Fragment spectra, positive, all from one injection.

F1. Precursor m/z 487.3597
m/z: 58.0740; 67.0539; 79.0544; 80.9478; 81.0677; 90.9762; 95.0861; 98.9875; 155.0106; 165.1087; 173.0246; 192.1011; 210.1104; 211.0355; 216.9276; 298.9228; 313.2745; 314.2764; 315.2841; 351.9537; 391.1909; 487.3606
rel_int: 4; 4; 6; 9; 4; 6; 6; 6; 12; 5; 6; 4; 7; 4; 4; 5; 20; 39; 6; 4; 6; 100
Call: By mass alone: 95.0861 C7H11+, 79.0544 C6H7+, 67.0539 C5H7+. Eluted at 1119 s.

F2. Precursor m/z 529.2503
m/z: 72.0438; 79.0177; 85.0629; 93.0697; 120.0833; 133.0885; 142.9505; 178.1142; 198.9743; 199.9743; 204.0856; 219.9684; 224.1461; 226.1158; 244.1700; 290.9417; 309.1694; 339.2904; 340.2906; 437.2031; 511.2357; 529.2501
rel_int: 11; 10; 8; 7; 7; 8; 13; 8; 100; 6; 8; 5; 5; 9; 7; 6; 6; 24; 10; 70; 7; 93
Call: By mass alone: 93.0697 C7H9+, 79.0177 C5H3O+, 72.0438 C3H6NO+. Eluted at 1121 s.

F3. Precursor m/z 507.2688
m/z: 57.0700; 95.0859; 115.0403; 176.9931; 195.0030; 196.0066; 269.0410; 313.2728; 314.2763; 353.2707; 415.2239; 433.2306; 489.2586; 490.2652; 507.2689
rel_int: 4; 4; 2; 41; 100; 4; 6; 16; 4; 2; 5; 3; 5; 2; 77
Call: Likely the lipid LPG 16:0 (C22H45O9P, [M+Na]+). Eluted at 1122 s.
Fragment ions: 57.0700 C4H9+ | 176.9931 C3H7NaO5P+ | 195.0030 C3H9NaO6P+ | 313.2728 C19H37O3+ | 489.2586 C22H43NaO8P+ loss of H2O | 507.2689 C22H45NaO9P+ (precursor)

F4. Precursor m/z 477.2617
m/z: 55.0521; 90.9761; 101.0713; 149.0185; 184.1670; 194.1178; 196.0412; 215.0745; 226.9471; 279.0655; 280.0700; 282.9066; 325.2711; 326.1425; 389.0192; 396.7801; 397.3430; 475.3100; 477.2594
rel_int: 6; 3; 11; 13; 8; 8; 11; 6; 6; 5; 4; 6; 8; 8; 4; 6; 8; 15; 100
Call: Best ion formula, uncertain: C28H38NaO5+. Another ion of the same compound would help confirm this. Eluted at 1123 s.

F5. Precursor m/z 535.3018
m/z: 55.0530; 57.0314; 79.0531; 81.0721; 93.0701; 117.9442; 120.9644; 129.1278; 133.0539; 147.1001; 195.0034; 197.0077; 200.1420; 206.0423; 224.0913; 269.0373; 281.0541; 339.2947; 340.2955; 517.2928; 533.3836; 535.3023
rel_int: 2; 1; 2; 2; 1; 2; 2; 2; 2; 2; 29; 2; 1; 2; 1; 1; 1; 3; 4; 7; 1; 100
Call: Best ion formula, uncertain: C24H49NaO9P+. Eluted at 1127 s.
Fragment ions: 93.0701 C7H9+ | 129.1278 C8H17O+ | 195.0034 C3H9NaO6P+ | 517.2928 C24H47NaO8P+ loss of H2O | 535.3023 C24H49NaO9P+ (precursor)

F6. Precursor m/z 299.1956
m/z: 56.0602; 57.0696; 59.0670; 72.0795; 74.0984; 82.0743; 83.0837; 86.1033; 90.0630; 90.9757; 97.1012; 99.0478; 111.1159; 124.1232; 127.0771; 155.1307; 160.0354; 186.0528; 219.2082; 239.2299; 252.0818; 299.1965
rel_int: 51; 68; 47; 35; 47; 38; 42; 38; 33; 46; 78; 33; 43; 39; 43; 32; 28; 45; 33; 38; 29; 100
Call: By mass alone: 97.1012 C7H13+, 57.0696 C4H9+. Eluted at 1128 s.

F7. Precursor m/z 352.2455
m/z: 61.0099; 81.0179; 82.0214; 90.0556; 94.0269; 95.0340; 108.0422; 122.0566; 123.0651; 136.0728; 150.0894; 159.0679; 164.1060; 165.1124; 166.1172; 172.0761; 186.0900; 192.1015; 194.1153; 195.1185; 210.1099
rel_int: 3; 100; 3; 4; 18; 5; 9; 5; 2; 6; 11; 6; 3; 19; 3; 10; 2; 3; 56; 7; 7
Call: Likely formula C18H35NO4 ([M+Na]+, ion C18H35NNaO4+). Eluted at 1129 s.
Possible structures for C18H35NO4 [M+Na]+ (probability): 19% CCCCCCCCC1OOC(CCCCCCCC(N)=O)O1 (in silico) | 81% something else
Fragment ions: 81.0179 CH5O4+ | 94.0269 C3H5NNaO+ | 95.0340 C2H7O4+ | 108.0422 C4H7NNaO+ | 136.0728 C6H11NNaO+ | 150.0894 C7H13NNaO+ | 165.1124 C7H17O4+ | 194.1153 C9H17NNaO2+ | 210.1099 C9H17NNaO3+

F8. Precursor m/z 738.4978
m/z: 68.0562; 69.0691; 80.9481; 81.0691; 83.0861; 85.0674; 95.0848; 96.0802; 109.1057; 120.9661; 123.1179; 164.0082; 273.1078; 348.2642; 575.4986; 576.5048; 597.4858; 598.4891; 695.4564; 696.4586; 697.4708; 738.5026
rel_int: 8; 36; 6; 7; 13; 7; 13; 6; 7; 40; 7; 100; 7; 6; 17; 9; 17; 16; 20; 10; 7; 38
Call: By mass alone: 96.0802 C6H10N+, 95.0848 C7H11+, 83.0861 C6H11+, 81.0691 C6H9+, 69.0691 C5H9+. Eluted at 1132 s.

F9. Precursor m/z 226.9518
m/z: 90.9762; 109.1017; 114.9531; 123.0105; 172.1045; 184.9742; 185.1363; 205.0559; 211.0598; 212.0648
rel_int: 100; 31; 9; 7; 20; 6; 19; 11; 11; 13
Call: Probably not a sample metabolite as such: salt cluster ion, C3HO4F3Na3+. A better scan would help confirm this. Eluted at 1134 s.

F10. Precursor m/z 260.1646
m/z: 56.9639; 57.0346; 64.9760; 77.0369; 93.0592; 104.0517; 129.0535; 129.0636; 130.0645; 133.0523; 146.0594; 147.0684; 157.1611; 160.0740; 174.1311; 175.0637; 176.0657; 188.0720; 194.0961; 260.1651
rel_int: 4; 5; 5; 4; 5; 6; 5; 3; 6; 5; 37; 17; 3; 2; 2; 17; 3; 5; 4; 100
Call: Likely formula C16H21NO2 ([M+H]+, ion C16H22NO2+). A better scan would help confirm this. Eluted at 1136 s.
Possible structures for C16H21NO2 [M+H]+ (probability): 22% 2-heptyl-3-hydroxy-4(1H)-Quinolone, CCCCCCCc1nc2ccccc2c(O)c1O | 78% something else
Fragment ions: 130.0645 C9H8N+ | 133.0523 C8H7NO+• | 146.0594 C9H8NO+ | 147.0684 C9H9NO+• | 175.0637 C10H9NO2+• | 194.0961 C14H12N+ loss of C2H10O2 | 260.1651 C16H22NO2+ (precursor)

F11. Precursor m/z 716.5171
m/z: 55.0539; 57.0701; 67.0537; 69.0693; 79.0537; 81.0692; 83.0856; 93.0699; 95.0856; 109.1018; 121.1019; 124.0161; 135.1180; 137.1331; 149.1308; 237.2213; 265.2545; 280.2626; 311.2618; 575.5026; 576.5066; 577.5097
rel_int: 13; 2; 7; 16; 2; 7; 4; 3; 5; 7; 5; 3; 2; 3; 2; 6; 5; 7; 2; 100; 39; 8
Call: By mass alone: 121.1019 C9H13+, 109.1018 C8H13+, 95.0856 C7H11+, 81.0692 C6H9+, 69.0693 C5H9+, 67.0537 C5H7+, 55.0539 C4H7+. Eluted at 1136 s.

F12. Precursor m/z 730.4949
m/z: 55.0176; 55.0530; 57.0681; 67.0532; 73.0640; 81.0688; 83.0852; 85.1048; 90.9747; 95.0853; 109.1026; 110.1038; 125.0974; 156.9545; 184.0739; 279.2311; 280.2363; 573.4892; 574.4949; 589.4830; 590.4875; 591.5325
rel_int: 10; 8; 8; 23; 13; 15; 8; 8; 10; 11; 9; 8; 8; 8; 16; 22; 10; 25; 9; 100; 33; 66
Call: By mass alone: 95.0853 C7H11+, 83.0852 C6H11+, 55.0176 C3H3O+. Eluted at 1138 s.

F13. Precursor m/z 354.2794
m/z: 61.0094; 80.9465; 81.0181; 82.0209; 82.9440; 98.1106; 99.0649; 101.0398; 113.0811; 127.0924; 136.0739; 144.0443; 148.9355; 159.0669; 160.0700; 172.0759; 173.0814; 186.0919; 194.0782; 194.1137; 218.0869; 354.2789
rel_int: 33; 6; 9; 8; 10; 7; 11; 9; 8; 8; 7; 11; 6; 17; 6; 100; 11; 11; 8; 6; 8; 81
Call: Likely formula C24H35NO ([M+H]+, ion C24H36NO+). Likely class: Quinolines and derivatives. A better scan would help confirm this. Eluted at 1144 s.
Possible structures for C24H35NO [M+H]+ (probability): 13% CCCCCCCCC=CCCCCCc1cc(=O)c2ccccc2[nH]1 (in silico) | 87% something else
Fragment ions: 144.0443 C9H6NO+ | 172.0759 C11H10NO+ | 186.0919 C12H12NO+ | 354.2789 C24H36NO+ (precursor)

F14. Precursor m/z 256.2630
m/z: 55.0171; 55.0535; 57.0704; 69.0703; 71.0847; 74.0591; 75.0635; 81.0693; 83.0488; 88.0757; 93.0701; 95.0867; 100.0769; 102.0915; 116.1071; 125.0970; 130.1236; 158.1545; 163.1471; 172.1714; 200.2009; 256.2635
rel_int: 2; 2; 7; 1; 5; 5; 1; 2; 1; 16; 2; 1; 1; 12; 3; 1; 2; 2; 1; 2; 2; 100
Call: [M+H]+ of C16H33NO; probably Palmitamide, CCCCCCCCCCCCCCCC(N)=O or a near isomer. Likely class: Fatty Acyls. Eluted at 1147 s.
Possible structures for C16H33NO [M+H]+ (probability): 84% Palmitamide, CCCCCCCCCCCCCCCC(N)=O | 16% something else
Fragment ions: 55.0171 C3H3O+ | 55.0535 C4H7+ | 57.0704 C4H9+ | 69.0703 C5H9+ | 71.0847 C5H11+ | 74.0591 C3H8NO+ | 81.0693 C6H9+ | 83.0488 C5H7O+ | 88.0757 C4H10NO+ | 93.0701 C7H9+ | 102.0915 C5H12NO+ | 116.1071 C6H14NO+ | 125.0970 C8H13O+ | 130.1236 C7H16NO+ | 158.1545 C9H20NO+ loss of C7H14 | 200.2009 C12H26NO+ loss of C4H8 | 256.2635 C16H34NO+ (precursor)

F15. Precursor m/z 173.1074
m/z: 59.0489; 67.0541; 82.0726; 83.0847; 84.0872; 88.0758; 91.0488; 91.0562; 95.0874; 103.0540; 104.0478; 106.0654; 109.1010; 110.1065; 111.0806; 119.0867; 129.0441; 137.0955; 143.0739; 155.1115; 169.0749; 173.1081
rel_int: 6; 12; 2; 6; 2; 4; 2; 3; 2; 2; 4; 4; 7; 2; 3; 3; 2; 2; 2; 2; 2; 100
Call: Best ion formula, uncertain: C11H13N2+. Eluted at 1149 s.

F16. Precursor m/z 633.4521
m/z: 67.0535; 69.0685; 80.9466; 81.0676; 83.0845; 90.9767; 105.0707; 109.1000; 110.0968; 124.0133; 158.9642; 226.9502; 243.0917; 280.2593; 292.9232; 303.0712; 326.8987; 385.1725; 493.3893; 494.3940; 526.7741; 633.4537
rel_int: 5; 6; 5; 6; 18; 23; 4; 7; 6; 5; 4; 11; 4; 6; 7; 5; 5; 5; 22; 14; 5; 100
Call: By mass alone: 110.0968 C7H12N+, 105.0707 C8H9+, 67.0535 C5H7+. Eluted at 1150 s.

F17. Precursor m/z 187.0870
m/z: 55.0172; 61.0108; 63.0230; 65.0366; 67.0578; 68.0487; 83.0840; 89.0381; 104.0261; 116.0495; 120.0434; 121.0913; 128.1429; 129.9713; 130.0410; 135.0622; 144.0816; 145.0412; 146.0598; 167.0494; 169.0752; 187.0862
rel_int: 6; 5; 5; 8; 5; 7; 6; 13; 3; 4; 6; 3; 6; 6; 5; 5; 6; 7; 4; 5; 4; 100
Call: Composition C11H11N2O+; not identified further. Eluted at 1151 s.

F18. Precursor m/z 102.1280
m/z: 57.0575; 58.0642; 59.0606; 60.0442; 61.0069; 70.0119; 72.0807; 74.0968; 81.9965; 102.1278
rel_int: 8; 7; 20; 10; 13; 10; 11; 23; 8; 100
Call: Likely formula C6H15N ([M+H]+, ion C6H16N+). Eluted at 1156 s.

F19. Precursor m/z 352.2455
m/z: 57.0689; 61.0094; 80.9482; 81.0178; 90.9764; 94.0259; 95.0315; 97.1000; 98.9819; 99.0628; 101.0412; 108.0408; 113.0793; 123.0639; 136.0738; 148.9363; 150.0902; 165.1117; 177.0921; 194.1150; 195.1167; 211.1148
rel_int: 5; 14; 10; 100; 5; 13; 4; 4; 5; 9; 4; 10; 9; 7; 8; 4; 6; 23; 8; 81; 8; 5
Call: Likely formula C18H35NO4 ([M+Na]+, ion C18H35NNaO4+). A better scan would help confirm this. Eluted at 1166 s.
Possible structures for C18H35NO4 [M+Na]+ (probability): 11% CCCCCCCCC1OOC(CCCCCCCC(N)=O)O1 (in silico) | 89% something else
Fragment ions: 81.0178 CH5O4+ | 94.0259 C3H5NNaO+ | 136.0738 C6H11NNaO+ | 165.1117 C7H17O4+ | 177.0921 C11H13O2+ | 194.1150 C9H17NNaO2+

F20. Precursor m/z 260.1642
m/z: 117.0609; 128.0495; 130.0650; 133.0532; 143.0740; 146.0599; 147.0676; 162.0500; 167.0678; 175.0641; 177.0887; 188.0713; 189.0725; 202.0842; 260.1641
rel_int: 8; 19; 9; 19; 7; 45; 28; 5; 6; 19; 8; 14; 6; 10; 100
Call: Tentatively 2-heptyl-3-hydroxy-4(1H)-Quinolone, CCCCCCCc1nc2ccccc2c(O)c1O (C16H21NO2, [M+H]+). Likely class: Quinolines and derivatives. Eluted at 1170 s.
Possible structures for C16H21NO2 [M+H]+ (probability): 67% 2-heptyl-3-hydroxy-4(1H)-Quinolone, CCCCCCCc1nc2ccccc2c(O)c1O | 33% something else
Fragment ions: 128.0495 C9H6N+ | 130.0650 C9H8N+ | 133.0532 C8H7NO+• | 143.0740 C10H9N+• | 146.0599 C9H8NO+ | 147.0676 C9H9NO+• | 188.0713 C11H10NO2+ loss of C5H12 | 260.1641 C16H22NO2+ (precursor)

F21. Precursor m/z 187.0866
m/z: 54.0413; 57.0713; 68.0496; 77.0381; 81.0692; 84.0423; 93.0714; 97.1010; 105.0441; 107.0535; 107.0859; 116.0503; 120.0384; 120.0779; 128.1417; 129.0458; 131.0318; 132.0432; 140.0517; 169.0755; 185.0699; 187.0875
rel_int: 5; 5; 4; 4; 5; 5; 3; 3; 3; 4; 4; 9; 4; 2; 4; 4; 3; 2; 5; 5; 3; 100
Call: Likely formula C11H10N2O ([M+H]+, ion C11H11N2O+). Eluted at 1171 s.

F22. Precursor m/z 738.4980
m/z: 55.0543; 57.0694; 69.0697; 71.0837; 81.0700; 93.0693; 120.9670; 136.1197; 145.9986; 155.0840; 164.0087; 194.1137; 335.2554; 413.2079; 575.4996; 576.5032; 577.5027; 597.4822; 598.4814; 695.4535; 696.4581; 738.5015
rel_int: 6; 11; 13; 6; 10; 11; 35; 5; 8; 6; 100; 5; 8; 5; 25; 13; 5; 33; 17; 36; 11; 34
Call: Mass differences fit C2H8NO4P to 597.4822. By mass alone: 93.0693 C7H9+, 81.0700 C6H9+, 69.0697 C5H9+, 57.0694 C4H9+, 55.0543 C4H7+. Eluted at 1172 s.

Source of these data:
Organism: Pseudomonas aeruginosa
Mass spectrometer: timsTOF Pro
Medium: LB medium
Method: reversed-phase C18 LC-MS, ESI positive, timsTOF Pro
Extract: methanol
Strain: isolate ZG316717
Time: grown to OD600 about 2
Material: bacterial cell pellet
Dataset: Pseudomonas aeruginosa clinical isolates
